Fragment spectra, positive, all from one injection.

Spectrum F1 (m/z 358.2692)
m/z: 73.8755 Int.: 2, m/z: 85.8729 Int.: 2, m/z: 86.0965 Int.: 100 C5H12N+, m/z: 124.0617 Int.: 2, m/z: 179.0858 Int.: 3, m/z: 179.1098 Int.: 3, m/z: 188.1688 Int.: 2, m/z: 199.1798 Int.: 36 C11H23N2O+ (C7H13NO3 lost), m/z: 214.2065 Int.: 2, m/z: 227.1746 Int.: 35 C12H23N2O2+ (C6H13NO2 lost), m/z: 238.7564 Int.: 2, m/z: 240.8765 Int.: 2, m/z: 245.1855 Int.: 9 C12H25N2O3+ (C6H11NO lost), m/z: 278.3268 Int.: 3, m/z: 304.0420 Int.: 5, m/z: 317.2294 Int.: 2, m/z: 353.3357 Int.: 2
-> C18H36N3O4+; most likely C18H35N3O4 as [M+H]+. No structure assigned. (p = 0.96). It comes off at 515 s.
Chance of each structure for C18H35N3O4 [M+H]+: Leu-leu-leu, CC(C)CC(N)C(=O)NC(CC(C)C)C(=O)NC(CC(C)C)C(=O)O, p=0.15; Ile-Ile-Ile, CCC(C)C(N)C(=O)NC(C(=O)NC(C(=O)O)C(C)CC)C(C)CC, p=0.04; other, p=0.81

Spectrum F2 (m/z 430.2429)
m/z: 81.0699 Int.: 6 C6H9+, m/z: 84.0810 Int.: 10 C5H10N+ tetrahydropyridinium (piperidine type), m/z: 85.8689 Int.: 8, m/z: 123.1166 Int.: 25 C9H15+, m/z: 159.0648 Int.: 17 C7H11O4+ (*CCOC(=O)CCC(=O)OC), m/z: 179.8738 Int.: 6, m/z: 216.1226 Int.: 100 C10H18NO4+, m/z: 304.0534 Int.: 6, m/z: 318.9469 Int.: 6, m/z: 323.7885 Int.: 6, m/z: 430.2426 Int.: 84 precursor
-> Likely COC(=O)CCC(=O)OCCN1C(C)(C)CC(OC(=O)CCC(=O)OC)CC1(C)C (C21H35NO8, [M+H]+). (p = 0.74). It comes off at 505 s.
Chance of each structure for C21H35NO8 [M+H]+: COC(=O)CCC(=O)OCCN1C(C)(C)CC(OC(=O)CCC(=O)OC)CC1(C)C, p=0.74; other, p=0.26

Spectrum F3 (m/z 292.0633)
m/z: 68.9198 Int.: 3, m/z: 71.0494 Int.: 100 C4H7O+, m/z: 74.0804 Int.: 3, m/z: 85.8713 Int.: 3, m/z: 91.9317 Int.: 3, m/z: 124.1338 Int.: 3, m/z: 130.0648 Int.: 5 C9H8N+ (C5H6O4S lost), m/z: 160.0390 Int.: 14 C9H6NO2+ (C5H8O2S lost), m/z: 179.0986 Int.: 4, m/z: 179.1090 Int.: 3, m/z: 204.0109 Int.: 41 C10H6NO2S+ (C4H8O2 lost), m/z: 204.8603 Int.: 3, m/z: 206.0263 Int.: 4, m/z: 222.9730 Int.: 10
-> C14H14NO4S+; most likely C14H13NO4S as [M+H]+. No structure assigned. (p = 0.79). It comes off at 494 s.

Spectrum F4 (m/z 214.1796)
m/z: 55.0549 Int.: 2, m/z: 61.0112 Int.: 1, m/z: 62.0605 Int.: 100 C2H8NO+ (C10H16O lost), m/z: 67.0547 Int.: 2, m/z: 68.0853 Int.: 1, m/z: 69.0702 Int.: 11 C5H9+ (C7H15NO2 lost), m/z: 75.9866 Int.: 1, m/z: 79.0545 Int.: 2, m/z: 81.0701 Int.: 2, m/z: 83.0857 Int.: 2, m/z: 85.8773 Int.: 1, m/z: 88.0392 Int.: 2, m/z: 93.0699 Int.: 3, m/z: 94.0653 Int.: 1, m/z: 95.0857 Int.: 1, m/z: 97.0648 Int.: 3, m/z: 107.0854 Int.: 4, m/z: 119.0283 Int.: 1, m/z: 135.1165 Int.: 9 C10H15+ (C2H9NO2 lost), m/z: 141.0000 Int.: 2, m/z: 153.1271 Int.: 2, m/z: 158.0269 Int.: 2, m/z: 179.0579 Int.: 1, m/z: 196.1695 Int.: 3, m/z: 197.1532 Int.: 5 C12H21O2+ (NH3 lost), m/z: 214.1796 Int.: 24 precursor
-> Ion formula C12H24NO2+; adduct and structure open. (p = 1.00). It comes off at 550 s.

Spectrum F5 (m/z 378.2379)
m/z: 72.0811 Int.: 65 C4H10N+, m/z: 86.0704 Int.: 7 C3H8N3+, m/z: 86.0730 Int.: 5, m/z: 86.0965 Int.: 10 C5H12N+, m/z: 120.0805 Int.: 100 C8H10N+, m/z: 135.1074 Int.: 4, m/z: 168.9243 Int.: 6, m/z: 206.1599 Int.: 5, m/z: 211.1231 Int.: 5, m/z: 219.1487 Int.: 92 C13H19N2O+ (C7H13NO3 lost), m/z: 223.9952 Int.: 16, m/z: 231.1699 Int.: 6 C11H23N2O3+ (C9H9NO lost), m/z: 247.1435 Int.: 72 C14H19N2O2+ (C6H13NO2 lost), m/z: 272.9515 Int.: 4, m/z: 280.0729 Int.: 4, m/z: 304.0467 Int.: 9
-> [M+H]+ of C20H31N3O4; a weak lead is Phe-Leu-Val, CC(C)CC(NC(=O)C(N)Cc1ccccc1)C(=O)NC(C(=O)O)C(C)C or something close to it. (p = 0.52). It comes off at 529 s.

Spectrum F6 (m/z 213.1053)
m/z: 66.0551 Int.: 5, m/z: 68.9300 Int.: 4, m/z: 70.0654 Int.: 21 C4H8N+ (C6H9NOS lost), m/z: 84.0809 Int.: 99 C5H10N+ (C5H7NOS lost), m/z: 85.8649 Int.: 6, m/z: 85.8684 Int.: 5, m/z: 85.8841 Int.: 5, m/z: 94.1270 Int.: 4, m/z: 94.1304 Int.: 5, m/z: 96.0809 Int.: 4 C6H10N+ (C4H7NOS lost), m/z: 98.0963 Int.: 6 C6H12N+ (C4H5NOS lost), m/z: 102.0371 Int.: 96 C4H8NS+ (C6H9NO lost), m/z: 124.0643 Int.: 5, m/z: 135.1053 Int.: 5, m/z: 165.1018 Int.: 15 C9H13N2O+ (CH4S lost), m/z: 175.8971 Int.: 5, m/z: 179.0577 Int.: 5, m/z: 179.1046 Int.: 5, m/z: 179.1150 Int.: 4, m/z: 179.8717 Int.: 5, m/z: 185.1101 Int.: 9 C9H17N2S+ (CO lost), m/z: 213.1049 Int.: 100 precursor
-> Tentative composition C10H17N2OS+. (p = 0.78). It comes off at 520 s.

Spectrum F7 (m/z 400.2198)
m/z: 80.8836 Int.: 6, m/z: 94.0545 Int.: 6, m/z: 94.1188 Int.: 6, m/z: 94.1226 Int.: 6, m/z: 188.0678 Int.: 21 C9H11NNaO2+, m/z: 253.1511 Int.: 15 C11H22N2NaO3+ (C9H9NO lost), m/z: 277.7589 Int.: 7, m/z: 279.1953 Int.: 6 C17H27O3+ (C3H4N3NaO lost), m/z: 400.2200 Int.: 100 precursor
-> Tentative composition C20H31N3NaO4+. (p = 0.68). It comes off at 504 s.

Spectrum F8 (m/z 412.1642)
m/z: 69.0703 Int.: 1, m/z: 85.0286 Int.: 2, m/z: 85.0590 Int.: 1, m/z: 129.0381 Int.: 1, m/z: 179.1142 Int.: 1, m/z: 182.0491 Int.: 26 C6H8N5S+, m/z: 194.0491 Int.: 24 C7H8N5S+, m/z: 224.7962 Int.: 2, m/z: 250.0900 Int.: 2, m/z: 250.1115 Int.: 100 C11H16N5S+ (C6H10O5 lost), m/z: 304.0535 Int.: 2, m/z: 384.3378 Int.: 1, m/z: 412.1641 Int.: 13 precursor
-> C17H26N5O5S+; most likely C17H25N5O5S as [M+H]+. No structure assigned. (p = 0.88). It comes off at 480 s.
Chance of each structure for C17H25N5O5S [M+H]+: CSc1nc(NCC=C(C)C)c2ncn(C3OC(CO)C(O)C(O)C3O)c2n1 (in silico), p=0.21; other, p=0.79

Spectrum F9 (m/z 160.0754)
m/z: 75.9908 Int.: 6, m/z: 85.8751 Int.: 6, m/z: 86.0965 Int.: 49, m/z: 105.1015 Int.: 5, m/z: 106.0938 Int.: 6, m/z: 118.0648 Int.: 69 C8H8N+ (C2H2O lost), m/z: 132.0805 Int.: 13 C9H10N+ (CO lost), m/z: 138.9034 Int.: 6, m/z: 160.0753 Int.: 100 precursor
-> Tentatively Indole-3-acetaldehyde, O=CCc1c[nH]c2ccccc12 (C10H9NO, [M+H]+). (p = 0.52). It comes off at 527 s.
Chance of each structure for C10H9NO [M+H]+: Indole-3-acetaldehyde, O=CCc1c[nH]c2ccccc12, p=0.52; 8,8a-dihydro-1H-azeto[1,2-a]indol-2-one, O=C1CC2Cc3ccccc3N12, p=0.03; other, p=0.45

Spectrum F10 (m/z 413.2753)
m/z: 85.8797 Int.: 7, m/z: 85.8894 Int.: 6, m/z: 86.0965 Int.: 100 C5H12N+, m/z: 106.9722 Int.: 4, m/z: 116.0702 Int.: 35 C5H10NO2+, m/z: 124.1404 Int.: 7, m/z: 135.0859 Int.: 6, m/z: 157.1332 Int.: 18 C8H17N2O+, m/z: 179.0622 Int.: 6, m/z: 179.0704 Int.: 6 C10H11O3+, m/z: 179.8515 Int.: 8, m/z: 185.1281 Int.: 36 C9H17N2O2+, m/z: 225.2102 Int.: 12, m/z: 229.1541 Int.: 10 C11H21N2O3+ (C9H16N2O2 lost), m/z: 235.1935 Int.: 6, m/z: 237.2443 Int.: 5, m/z: 238.9151 Int.: 5, m/z: 252.0682 Int.: 6, m/z: 253.1912 Int.: 7 C14H25N2O2+ (C6H12N2O3 lost), m/z: 278.3216 Int.: 6, m/z: 282.9986 Int.: 5, m/z: 292.3571 Int.: 5, m/z: 298.2117 Int.: 33 C15H28N3O3+ (C5H9NO2 lost), m/z: 304.0484 Int.: 10
-> [M+H]+ of C20H36N4O5; a weak lead is CCC(C)C(N)C(=O)NC(CC(C)C)C(=O)NC(C)C(=O)N1CCCC1C(=O)O or something close to it. (p = 0.51). It comes off at 495 s.

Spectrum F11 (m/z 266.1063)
m/z: 50.9366 Int.: 1, m/z: 67.9239 Int.: 2, m/z: 74.0898 Int.: 1, m/z: 84.9098 Int.: 2, m/z: 85.8635 Int.: 1, m/z: 124.0631 Int.: 2, m/z: 144.0802 Int.: 2, m/z: 155.0883 Int.: 2, m/z: 176.1343 Int.: 1, m/z: 179.1165 Int.: 2, m/z: 179.1248 Int.: 2, m/z: 181.9533 Int.: 1, m/z: 182.0490 Int.: 100 C6H8N5S+ (*Nc1nc(SC)nc2nc[nH]c12), m/z: 184.8797 Int.: 1, m/z: 194.0490 Int.: 3, m/z: 225.9078 Int.: 3, m/z: 231.0691 Int.: 5 C11H11N4S+ (H2O + NH3 lost), m/z: 248.0956 Int.: 19 C11H14N5S+ (H2O lost), m/z: 266.1060 Int.: 78 precursor
-> Likely CSc1nc(NCC=C(C)CO)c2[nH]cnc2n1 (C11H15N5OS, [M+H]+). Class: Imidazopyrimidines. (p = 0.79). It comes off at 486 s.
Chance of each structure for C11H15N5OS [M+H]+: CSc1nc(NCC=C(C)CO)c2[nH]cnc2n1, p=0.79; other, p=0.21

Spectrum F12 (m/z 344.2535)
m/z: 68.9166 Int.: 6, m/z: 72.0810 Int.: 34 C4H10N+, m/z: 76.8904 Int.: 6, m/z: 85.8680 Int.: 7, m/z: 85.8756 Int.: 8, m/z: 86.0965 Int.: 100 C5H12N+, m/z: 89.9696 Int.: 6, m/z: 94.8723 Int.: 6, m/z: 96.0821 Int.: 5, m/z: 122.8635 Int.: 5, m/z: 124.0850 Int.: 5, m/z: 124.1108 Int.: 6 C8H14N+, m/z: 132.1015 Int.: 7 C6H14NO2+, m/z: 138.1468 Int.: 5, m/z: 152.1045 Int.: 6, m/z: 155.0840 Int.: 6, m/z: 179.0661 Int.: 6, m/z: 179.0813 Int.: 9 C9H11N2O2+ (C8H23NO2 lost), m/z: 179.1046 Int.: 9, m/z: 185.1645 Int.: 63 C10H21N2O+ (C7H13NO3 lost), m/z: 199.1803 Int.: 8 C11H23N2O+ (C6H11NO3 lost), m/z: 213.1596 Int.: 41 C11H21N2O2+ (C6H13NO2 lost), m/z: 226.8111 Int.: 12, m/z: 227.1744 Int.: 7 C12H23N2O2+ (C5H11NO2 lost), m/z: 231.1692 Int.: 9 C11H23N2O3+ (C6H11NO lost), m/z: 245.1852 Int.: 7 C12H25N2O3+ (C5H9NO lost), m/z: 303.0376 Int.: 6, m/z: 304.0386 Int.: 8
-> [M+H]+ of C17H33N3O4; a weak lead is Val-Leu-Ile, CCC(C)C(NC(=O)C(CC(C)C)NC(=O)C(N)C(C)C)C(=O)O or something close to it. (p = 0.51). It comes off at 487 s.
Chance of each structure for C17H33N3O4 [M+H]+: Val-Ile-Ile, CCC(C)C(NC(=O)C(NC(=O)C(N)C(C)C)C(C)CC)C(=O)O, p=0.06; Val-Ile-Leu, CCC(C)C(NC(=O)C(N)C(C)C)C(=O)NC(CC(C)C)C(=O)O, p=0.04; Val-Leu-Ile, CCC(C)C(NC(=O)C(CC(C)C)NC(=O)C(N)C(C)C)C(=O)O, p=0.03; other, p=0.87

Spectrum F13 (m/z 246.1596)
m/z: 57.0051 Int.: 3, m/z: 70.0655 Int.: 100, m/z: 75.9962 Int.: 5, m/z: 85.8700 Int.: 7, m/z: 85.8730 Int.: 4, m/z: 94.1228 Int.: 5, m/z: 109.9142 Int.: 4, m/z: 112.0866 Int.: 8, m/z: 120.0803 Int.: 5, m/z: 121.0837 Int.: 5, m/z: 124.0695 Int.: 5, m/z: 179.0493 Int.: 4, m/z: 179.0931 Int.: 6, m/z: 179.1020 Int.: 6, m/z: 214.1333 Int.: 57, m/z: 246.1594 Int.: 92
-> Precursor loses CH4O to 214.1333. Ranked ion formulas (unconfirmed): C14H20N3O+ (score 0.55, explains 48%). If right, neutral C14H19N3O, [M+H]+. If C14H20N3O+: peaks explained: 214.1333 C13H16N3+, 120.0803 C8H10N+, 112.0866 C5H10N3+, 70.0655 C4H8N+. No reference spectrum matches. It comes off at 518 s.

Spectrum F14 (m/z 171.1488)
m/z: 55.0548 Int.: 9 C4H7+ (C5H12N2O lost), m/z: 59.9433 Int.: 4, m/z: 72.0447 Int.: 86 C3H6NO+ (C6H13N lost), m/z: 81.0964 Int.: 4, m/z: 83.0858 Int.: 11 C6H11+ (C3H8N2O lost), m/z: 85.8721 Int.: 5, m/z: 85.8753 Int.: 7, m/z: 89.0710 Int.: 100 C3H9N2O+ (C6H10 lost), m/z: 100.0756 Int.: 20 C5H10NO+ (C4H9N lost), m/z: 155.9434 Int.: 4, m/z: 171.1488 Int.: 85 precursor
-> C9H19N2O+; most likely C9H18N2O as [M+H]+. No structure assigned. (p = 0.88). It comes off at 543 s.
Chance of each structure for C9H18N2O [M+H]+: 3-Cyclohexyl-1,1-dimethylurea, CN(C)C(=O)NC1CCCCC1, p=0.27; other, p=0.73

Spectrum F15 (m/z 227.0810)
m/z: 75.9973 Int.: 4, m/z: 85.8690 Int.: 4, m/z: 124.0555 Int.: 5, m/z: 139.0588 Int.: 5, m/z: 167.0598 Int.: 8 C11H7N2+ (C2H4O2 lost), m/z: 179.0641 Int.: 5, m/z: 179.1028 Int.: 7, m/z: 180.8163 Int.: 4, m/z: 185.0705 Int.: 70 C11H9N2O+ (C2H2O lost), m/z: 213.0651 Int.: 61 C12H9N2O2+ (CH2 lost), m/z: 227.0809 Int.: 100 precursor
-> Tentatively methyl 9H-pyrido[3,4-b]indole-3-carboxylate, COC(=O)c1cc2c(cn1)[nH]c1ccccc12 (C13H10N2O2, [M+H]+). (p = 0.61). It comes off at 535 s.
Chance of each structure for C13H10N2O2 [M+H]+: methyl 9H-pyrido[3,4-b]indole-3-carboxylate, COC(=O)c1cc2c(cn1)[nH]c1ccccc12, p=0.61; COC(=O)c1nccc2c1[nH]c1ccccc12, p=0.12; other, p=0.27

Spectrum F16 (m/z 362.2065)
m/z: 74.0240 Int.: 3, m/z: 75.9969 Int.: 3, m/z: 86.0965 Int.: 25 C5H12N+, m/z: 94.0728 Int.: 4, m/z: 102.8916 Int.: 3, m/z: 130.0648 Int.: 16 C9H8N+, m/z: 130.0859 Int.: 9 C6H12NO2+, m/z: 135.1034 Int.: 3, m/z: 144.0804 Int.: 39 C10H10N+, m/z: 170.0595 Int.: 8 C11H8NO+ (C8H20N2O3 lost), m/z: 179.8757 Int.: 4, m/z: 185.1510 Int.: 4, m/z: 187.1228 Int.: 9 C12H15N2+ (C7H13NO4 lost), m/z: 273.1585 Int.: 9 C16H21N2O2+ (C3H7NO2 lost), m/z: 301.1539 Int.: 100 C17H21N2O3+ (C2H7NO lost), m/z: 303.9969 Int.: 4, m/z: 362.2062 Int.: 10 precursor
-> Tentative composition C19H28N3O4+. (p = 0.65). It comes off at 516 s.
Chance of each structure for C19H27N3O4 [M+H]+: CCC(C)C(NC(=O)C(Cc1c[nH]c2ccccc12)[N+](C)(C)[O-])C(=O)O, p=0.23; CC(C)CC(NC(=O)C(Cc1c[nH]c2ccccc12)[N+](C)(C)[O-])C(=O)O (in silico), p=0.10; other, p=0.67

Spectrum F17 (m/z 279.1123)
m/z: 73.0778 Int.: 2, m/z: 85.0351 Int.: 2, m/z: 85.8750 Int.: 3, m/z: 85.8873 Int.: 3, m/z: 92.0681 Int.: 2, m/z: 122.0382 Int.: 2, m/z: 124.0673 Int.: 3, m/z: 125.1688 Int.: 2, m/z: 169.0335 Int.: 3, m/z: 179.0381 Int.: 3, m/z: 179.0827 Int.: 3, m/z: 179.0912 Int.: 3, m/z: 179.8680 Int.: 3, m/z: 224.8147 Int.: 6, m/z: 251.1172 Int.: 100 C16H15N2O+ (CO lost), m/z: 279.1119 Int.: 42 precursor
-> Tentative composition C17H15N2O2+. (p = 0.61). It comes off at 535 s.

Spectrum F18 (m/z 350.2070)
m/z: 64.0235 Int.: 3, m/z: 85.8692 Int.: 3, m/z: 85.8823 Int.: 3, m/z: 86.0966 Int.: 19 C5H12N+, m/z: 88.0090 Int.: 3, m/z: 90.0479 Int.: 3, m/z: 120.0805 Int.: 100 C8H10N+, m/z: 124.1265 Int.: 4, m/z: 124.1323 Int.: 4, m/z: 132.1016 Int.: 16 C6H14NO2+, m/z: 155.0784 Int.: 4, m/z: 174.8246 Int.: 3, m/z: 179.0968 Int.: 5, m/z: 179.1054 Int.: 6, m/z: 179.1149 Int.: 4, m/z: 179.8562 Int.: 4, m/z: 191.1173 Int.: 46 C11H15N2O+ (C7H13NO3 lost), m/z: 192.2274 Int.: 4, m/z: 199.8586 Int.: 4, m/z: 202.7845 Int.: 3, m/z: 203.1385 Int.: 17 C9H19N2O3+ (C9H9NO lost), m/z: 219.1121 Int.: 58 C12H15N2O2+ (C6H13NO2 lost), m/z: 241.9480 Int.: 3, m/z: 304.0463 Int.: 8, m/z: 350.2053 Int.: 11 precursor
-> [M+H]+ of C18H27N3O4; a weak lead is Ala-Phe-Ile, CCC(C)C(NC(=O)C(Cc1ccccc1)NC(=O)C(C)N)C(=O)O or something close to it. (p = 0.51). It comes off at 507 s.
Chance of each structure for C18H27N3O4 [M+H]+: Ala-Phe-Leu, CC(C)CC(NC(=O)C(Cc1ccccc1)NC(=O)C(C)N)C(=O)O, p=0.16; Ala-Phe-Ile, CCC(C)C(NC(=O)C(Cc1ccccc1)NC(=O)C(C)N)C(=O)O, p=0.12; other, p=0.72

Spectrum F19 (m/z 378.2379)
m/z: 59.0446 Int.: 2, m/z: 68.9217 Int.: 2, m/z: 72.0811 Int.: 42 C4H10N+, m/z: 74.8773 Int.: 2, m/z: 85.8715 Int.: 2, m/z: 86.0965 Int.: 100 C5H12N+, m/z: 120.0281 Int.: 2, m/z: 120.0804 Int.: 29 C8H10N+, m/z: 135.0869 Int.: 4, m/z: 155.0749 Int.: 2, m/z: 166.0859 Int.: 6 C9H12NO2+, m/z: 179.0922 Int.: 3, m/z: 179.8512 Int.: 3, m/z: 185.1644 Int.: 55 C10H21N2O+ (C10H11NO3 lost), m/z: 213.1593 Int.: 64 C11H21N2O2+ (C9H11NO2 lost), m/z: 219.1484 Int.: 6 C13H19N2O+ (C7H13NO3 lost), m/z: 221.2191 Int.: 2, m/z: 233.1643 Int.: 16 C14H21N2O+ (C6H11NO3 lost), m/z: 247.1429 Int.: 3, m/z: 261.1594 Int.: 10 C15H21N2O2+ (C5H11NO2 lost), m/z: 265.1536 Int.: 7 C14H21N2O3+ (C6H11NO lost), m/z: 316.9864 Int.: 2, m/z: 326.2018 Int.: 2, m/z: 378.2372 Int.: 6 precursor
-> [M+H]+ of C20H31N3O4; a weak lead is Ile-Val-Phe, CCC(C)C(N)C(=O)NC(C(=O)NC(Cc1ccccc1)C(=O)O)C(C)C or something close to it. Class: Polypeptides. (p = 0.52). It comes off at 505 s.
Chance of each structure for C20H31N3O4 [M+H]+: Ile-Val-Phe, CCC(C)C(N)C(=O)NC(C(=O)NC(Cc1ccccc1)C(=O)O)C(C)C, p=0.13; Leu-Val-Phe, CC(C)CC(N)C(=O)NC(C(=O)NC(Cc1ccccc1)C(=O)O)C(C)C, p=0.10; Val-Leu-Phe, CC(C)CC(NC(=O)C(N)C(C)C)C(=O)NC(Cc1ccccc1)C(=O)O, p=0.07; Val-Ile-Phe, CCC(C)C(NC(=O)C(N)C(C)C)C(=O)NC(Cc1ccccc1)C(=O)O, p=0.06; other, p=0.64

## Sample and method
Run type: pooled QC
Method: positive ionization, MS/MS, C18 HPLC-HRMS
Data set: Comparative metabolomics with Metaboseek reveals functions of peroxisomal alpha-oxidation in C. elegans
